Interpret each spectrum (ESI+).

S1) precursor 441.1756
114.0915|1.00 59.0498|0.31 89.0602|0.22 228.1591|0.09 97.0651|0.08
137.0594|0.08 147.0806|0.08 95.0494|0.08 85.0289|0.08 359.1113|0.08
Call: Fragments with one fitting formula: 114.0915 C6H12NO+, 97.0651 C6H9O+, 95.0494 C6H7O+, 89.0602 C4H9O2+, 85.0289 C4H5O2+, 59.0498 C3H7O+. Commonly read as 89.0602 (polyethylene glycol unit), though other structures fit. RT = 2.7 min

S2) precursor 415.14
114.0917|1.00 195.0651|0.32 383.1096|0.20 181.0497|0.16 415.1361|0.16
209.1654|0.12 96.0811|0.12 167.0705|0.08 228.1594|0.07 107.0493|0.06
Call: Fragments with one fitting formula: 114.0917 C6H12NO+, 107.0493 C7H7O+, 96.0811 C6H10N+. RT = 2.7 min

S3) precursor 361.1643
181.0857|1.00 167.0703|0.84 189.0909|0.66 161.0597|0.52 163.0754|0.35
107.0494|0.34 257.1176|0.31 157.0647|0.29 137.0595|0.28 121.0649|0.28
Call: The ion at 181.0857 would be the monomer if this is a proton-bound dimer. Fragments with one fitting formula: 121.0649 C8H9O+, 107.0494 C7H7O+. RT = 2.6 min

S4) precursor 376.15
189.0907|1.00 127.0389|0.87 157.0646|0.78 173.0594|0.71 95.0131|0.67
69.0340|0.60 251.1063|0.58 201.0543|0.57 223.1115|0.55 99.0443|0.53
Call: Likely calcium adduct ion: CaC18H28N2O2S+. RT = 2.6 min

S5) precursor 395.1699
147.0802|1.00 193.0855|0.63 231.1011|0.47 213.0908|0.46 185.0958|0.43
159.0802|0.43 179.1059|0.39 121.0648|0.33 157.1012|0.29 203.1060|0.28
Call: Fragments with one fitting formula: 159.0802 C11H11O+, 157.1012 C12H13+, 121.0648 C8H9O+. RT = 2.6 min

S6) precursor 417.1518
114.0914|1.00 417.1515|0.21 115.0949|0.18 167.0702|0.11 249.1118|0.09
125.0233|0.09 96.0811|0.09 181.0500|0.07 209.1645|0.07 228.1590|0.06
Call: Fragments with one fitting formula: 125.0233 C6H5O3+, 114.0914 C6H12NO+, 96.0811 C6H10N+. RT = 2.6 min

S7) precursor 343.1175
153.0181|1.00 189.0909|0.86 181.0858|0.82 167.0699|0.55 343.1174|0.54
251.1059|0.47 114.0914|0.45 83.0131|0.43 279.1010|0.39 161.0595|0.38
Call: Fragments with one fitting formula: 114.0914 C6H12NO+, 83.0131 C4H3O2+. RT = 2.6 min

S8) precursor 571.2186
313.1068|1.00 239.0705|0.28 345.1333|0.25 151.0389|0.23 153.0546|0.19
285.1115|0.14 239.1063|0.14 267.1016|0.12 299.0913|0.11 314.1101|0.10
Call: Fragments with one fitting formula: 153.0546 C8H9O3+. RT = 2.6 min

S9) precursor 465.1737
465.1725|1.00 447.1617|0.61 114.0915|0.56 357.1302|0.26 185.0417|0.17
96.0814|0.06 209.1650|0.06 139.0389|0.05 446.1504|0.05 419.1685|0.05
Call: Fragments with one fitting formula: 139.0389 C7H7O3+, 114.0915 C6H12NO+, 96.0814 C6H10N+. RT = 2.7 min

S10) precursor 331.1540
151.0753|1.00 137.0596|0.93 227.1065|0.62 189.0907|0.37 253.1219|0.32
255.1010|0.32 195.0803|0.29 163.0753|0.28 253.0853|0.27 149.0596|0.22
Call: No annotation. RT = 2.7 min

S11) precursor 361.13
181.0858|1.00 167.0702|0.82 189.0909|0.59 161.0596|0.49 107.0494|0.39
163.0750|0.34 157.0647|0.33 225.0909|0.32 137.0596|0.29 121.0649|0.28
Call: Likely calcium adduct ion: CaC16H23N3O4+. RT = 2.6 min

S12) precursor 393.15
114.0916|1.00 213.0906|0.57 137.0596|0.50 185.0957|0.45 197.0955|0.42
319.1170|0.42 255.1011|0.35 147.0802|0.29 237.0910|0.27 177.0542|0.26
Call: Likely calcium adduct ion: CaC15H31NO6S+. RT = 2.6 min

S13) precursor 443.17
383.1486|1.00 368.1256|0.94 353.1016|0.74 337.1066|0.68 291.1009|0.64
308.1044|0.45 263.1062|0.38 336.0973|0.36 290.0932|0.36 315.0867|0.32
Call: Unknown. RT = 2.6 min

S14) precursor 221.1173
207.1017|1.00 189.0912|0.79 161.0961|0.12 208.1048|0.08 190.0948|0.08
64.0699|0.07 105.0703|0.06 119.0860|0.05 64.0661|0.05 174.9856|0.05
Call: Fragments with one fitting formula: 119.0860 C9H11+, 105.0703 C8H9+. RT = 2.7 min

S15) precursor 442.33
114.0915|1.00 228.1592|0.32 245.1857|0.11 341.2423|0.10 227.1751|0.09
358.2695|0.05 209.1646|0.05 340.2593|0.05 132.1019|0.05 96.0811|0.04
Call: Fragments with one fitting formula: 114.0915 C6H12NO+. RT = 2.7 min

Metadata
Source: Euphorbiaceae
Acquired on: Q-Exactive Plus
Preparation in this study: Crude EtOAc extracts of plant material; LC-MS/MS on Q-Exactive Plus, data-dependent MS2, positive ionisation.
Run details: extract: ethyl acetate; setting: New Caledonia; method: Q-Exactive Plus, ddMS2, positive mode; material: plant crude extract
Project: New Caledonian Euphorbiaceae part2
